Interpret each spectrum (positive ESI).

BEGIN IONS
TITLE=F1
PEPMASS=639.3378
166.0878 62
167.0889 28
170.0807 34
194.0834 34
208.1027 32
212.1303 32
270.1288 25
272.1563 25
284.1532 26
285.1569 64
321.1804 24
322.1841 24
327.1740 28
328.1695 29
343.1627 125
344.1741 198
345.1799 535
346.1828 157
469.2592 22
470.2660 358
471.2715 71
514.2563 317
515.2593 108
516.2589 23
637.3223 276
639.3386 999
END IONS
Best ion formula, uncertain: C34H47N4O8+. It comes off at 207 s.
Assigned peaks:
639.3386: precursor
469.2592: C28H37O6+
345.1799: C19H25N2O4+
344.1741: C22H22N3O+
321.1804: C17H25N2O4+
170.0807: C8H12NO3+

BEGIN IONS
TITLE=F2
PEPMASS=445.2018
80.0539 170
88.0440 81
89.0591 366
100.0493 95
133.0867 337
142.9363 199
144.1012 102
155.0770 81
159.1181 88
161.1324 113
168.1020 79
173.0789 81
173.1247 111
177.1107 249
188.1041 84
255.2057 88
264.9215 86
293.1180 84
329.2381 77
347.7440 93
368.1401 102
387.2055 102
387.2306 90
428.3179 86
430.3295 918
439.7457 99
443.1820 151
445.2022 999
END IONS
Fragments with one fitting formula: 161.1324 C12H17+, 89.0591 C4H9O2+. Possible markers: 89.0591 (polyethylene glycol unit). It comes off at 220 s.

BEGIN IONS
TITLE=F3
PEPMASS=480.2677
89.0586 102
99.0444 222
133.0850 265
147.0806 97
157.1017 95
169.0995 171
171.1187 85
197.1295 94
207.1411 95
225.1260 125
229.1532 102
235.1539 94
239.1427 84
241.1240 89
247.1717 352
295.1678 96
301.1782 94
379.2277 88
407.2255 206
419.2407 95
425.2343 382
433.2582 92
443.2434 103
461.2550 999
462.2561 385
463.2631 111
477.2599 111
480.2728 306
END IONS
Best ion formula, uncertain: C26H39O8+. What was isolated is the M+1 isotope of that ion. It comes off at 222 s.

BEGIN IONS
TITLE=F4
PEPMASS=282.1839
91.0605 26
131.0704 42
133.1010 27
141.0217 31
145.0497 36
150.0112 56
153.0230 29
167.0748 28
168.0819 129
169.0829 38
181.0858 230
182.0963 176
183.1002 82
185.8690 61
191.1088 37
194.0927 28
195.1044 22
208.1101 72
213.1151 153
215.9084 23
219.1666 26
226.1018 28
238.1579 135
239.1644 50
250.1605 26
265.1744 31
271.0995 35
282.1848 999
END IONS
Fragments with one fitting formula: 133.1010 C10H13+. It comes off at 233 s.

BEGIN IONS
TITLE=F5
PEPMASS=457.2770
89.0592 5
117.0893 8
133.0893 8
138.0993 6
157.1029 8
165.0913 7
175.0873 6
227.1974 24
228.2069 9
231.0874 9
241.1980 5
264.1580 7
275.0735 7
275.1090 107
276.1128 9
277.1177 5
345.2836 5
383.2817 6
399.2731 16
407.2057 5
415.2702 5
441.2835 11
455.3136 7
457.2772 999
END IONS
C22H42NaO8+; most likely C22H42O8 as [M+Na]+. No structure assigned. It comes off at 378 s.
Possible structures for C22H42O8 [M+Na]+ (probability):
CCCCCCCCCCCC(=O)OCC(O)C1OCC(OCCO)C1OCCO (0.38)
CCCCCCCCCCCC(=O)OCCOCCOCCOCCOCC(=O)O (0.06)
something else (0.56)
Assigned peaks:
457.2772: precursor
415.2702: C22H39O7+ loss of H3NaO
275.1090: C10H20NaO7+
275.0735: C9H16NaO8+
165.0913: C10H13O2+
89.0592: C4H9O2+

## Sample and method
Source: Homo sapiens
Instrument: maXis
Preparation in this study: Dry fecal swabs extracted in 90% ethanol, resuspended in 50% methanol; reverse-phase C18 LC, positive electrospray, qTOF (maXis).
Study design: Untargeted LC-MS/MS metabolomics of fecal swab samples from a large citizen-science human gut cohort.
Material: feces
Extract: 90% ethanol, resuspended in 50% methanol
Clinical group: unhealthy (not otherwise specified)
Dataset: AmericanGut3K dataset
Keywords: Fecal
Repository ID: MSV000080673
